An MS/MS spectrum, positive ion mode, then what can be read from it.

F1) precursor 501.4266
81.070|0.102 [C6H9+] 95.086|0.111 [C7H11+] 105.070|0.085 [C8H9+] 131.086|0.093 [C10H11+] 145.101|0.124 [C11H13+] 154.123|0.087 [C9H16NO+] 187.148|0.265 [C14H19+] 188.152|0.133 204.175|0.082 [C14H22N+] 285.243|1.000 [C17H33O3+]
Best ion formula, uncertain: C28H57N2O5+. Another ion of the same compound would help confirm this. Estimated probability 0.76. It comes off at 684 s.

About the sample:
Source given for the study: environmental samples
Mass spectrometer: Q Exactive
Study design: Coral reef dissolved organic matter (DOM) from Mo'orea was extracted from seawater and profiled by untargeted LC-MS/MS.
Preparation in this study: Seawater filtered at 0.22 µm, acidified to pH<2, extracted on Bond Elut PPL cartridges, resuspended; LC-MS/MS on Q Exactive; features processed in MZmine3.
Setting: coral reef, Mo'orea
Material: seawater DOM (PPL extract)
Method: Q Exactive LC-MS/MS, PPL extract
Title: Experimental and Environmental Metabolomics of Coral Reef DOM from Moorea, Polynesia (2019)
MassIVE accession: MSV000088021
